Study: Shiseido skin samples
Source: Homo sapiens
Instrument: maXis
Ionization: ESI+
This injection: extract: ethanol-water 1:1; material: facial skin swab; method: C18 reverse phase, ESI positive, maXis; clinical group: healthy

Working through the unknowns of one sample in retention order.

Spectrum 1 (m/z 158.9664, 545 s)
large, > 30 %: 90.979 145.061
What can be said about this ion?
Likely salt cluster ion: C2H2O4Na3+. This scan alone may not settle the call.

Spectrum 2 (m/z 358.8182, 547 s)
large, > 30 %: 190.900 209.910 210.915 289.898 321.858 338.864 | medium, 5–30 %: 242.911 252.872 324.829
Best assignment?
Reads as inorganic or metal-containing ion. This scan alone may not settle the call.

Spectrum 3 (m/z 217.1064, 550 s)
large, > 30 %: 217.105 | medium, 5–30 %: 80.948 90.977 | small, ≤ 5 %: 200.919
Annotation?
Reads as inorganic or metal-containing ion. This scan alone may not settle the call.

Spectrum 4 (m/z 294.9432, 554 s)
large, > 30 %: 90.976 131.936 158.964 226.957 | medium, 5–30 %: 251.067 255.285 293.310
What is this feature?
Likely salt cluster ion: C4O4F6Na3+.

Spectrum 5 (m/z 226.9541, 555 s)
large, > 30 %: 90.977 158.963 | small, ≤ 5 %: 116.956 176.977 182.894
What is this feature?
Likely salt cluster ion: C3HO4F3Na3+. This scan alone may not settle the call.

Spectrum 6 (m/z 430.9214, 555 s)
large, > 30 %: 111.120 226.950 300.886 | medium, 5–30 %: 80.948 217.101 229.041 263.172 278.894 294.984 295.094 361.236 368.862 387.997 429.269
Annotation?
Reads as inorganic or metal-containing ion. This scan alone may not settle the call.

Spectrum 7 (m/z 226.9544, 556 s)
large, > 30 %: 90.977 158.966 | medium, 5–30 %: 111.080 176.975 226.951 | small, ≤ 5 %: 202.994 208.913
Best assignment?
Reads as inorganic or metal-containing ion.

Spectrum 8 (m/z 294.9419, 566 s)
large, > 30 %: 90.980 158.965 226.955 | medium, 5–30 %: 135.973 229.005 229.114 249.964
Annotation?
Likely salt cluster ion: C4O4F6Na3+.

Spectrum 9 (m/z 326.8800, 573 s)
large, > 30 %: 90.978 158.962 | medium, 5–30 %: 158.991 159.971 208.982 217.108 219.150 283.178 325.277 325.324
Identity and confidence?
Reads as inorganic or metal-containing ion. This scan alone may not settle the call.

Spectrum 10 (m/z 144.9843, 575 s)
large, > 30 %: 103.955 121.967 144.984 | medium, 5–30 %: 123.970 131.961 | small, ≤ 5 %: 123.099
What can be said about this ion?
Ion formula probably C5H2N2NaS+. This scan alone may not settle the call. Much of the strong signal is not assigned to this ion.

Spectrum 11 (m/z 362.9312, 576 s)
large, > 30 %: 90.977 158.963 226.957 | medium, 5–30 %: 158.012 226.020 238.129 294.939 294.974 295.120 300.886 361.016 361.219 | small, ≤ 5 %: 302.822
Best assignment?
Reads as inorganic or metal-containing ion.

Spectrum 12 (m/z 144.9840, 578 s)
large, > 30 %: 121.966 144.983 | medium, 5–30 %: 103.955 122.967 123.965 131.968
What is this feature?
Ion formula probably C5H2N2NaS+. This scan alone may not settle the call. Much of the strong signal is not assigned to this ion.

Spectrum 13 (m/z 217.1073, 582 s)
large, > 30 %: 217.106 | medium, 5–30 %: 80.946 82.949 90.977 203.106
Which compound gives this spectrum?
Reads as inorganic or metal-containing ion. This scan alone may not settle the call.

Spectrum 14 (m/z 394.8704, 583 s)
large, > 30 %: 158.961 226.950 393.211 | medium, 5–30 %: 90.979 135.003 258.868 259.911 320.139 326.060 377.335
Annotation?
Reads as inorganic or metal-containing ion.

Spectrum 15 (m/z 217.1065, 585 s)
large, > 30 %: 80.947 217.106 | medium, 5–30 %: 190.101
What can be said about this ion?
Reads as inorganic or metal-containing ion. This scan alone may not settle the call.

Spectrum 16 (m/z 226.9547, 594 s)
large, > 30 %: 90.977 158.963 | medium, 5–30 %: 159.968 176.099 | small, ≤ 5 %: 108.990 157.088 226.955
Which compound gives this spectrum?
Likely salt cluster ion: C3HO4F3Na3+. This scan alone may not settle the call.

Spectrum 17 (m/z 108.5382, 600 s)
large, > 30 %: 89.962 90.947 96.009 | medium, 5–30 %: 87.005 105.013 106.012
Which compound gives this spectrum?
Reads as inorganic or metal-containing ion. This scan alone may not settle the call.

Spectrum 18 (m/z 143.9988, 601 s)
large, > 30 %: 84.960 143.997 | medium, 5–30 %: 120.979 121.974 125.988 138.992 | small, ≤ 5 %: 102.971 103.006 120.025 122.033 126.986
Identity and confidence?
Reads as inorganic or metal-containing ion.
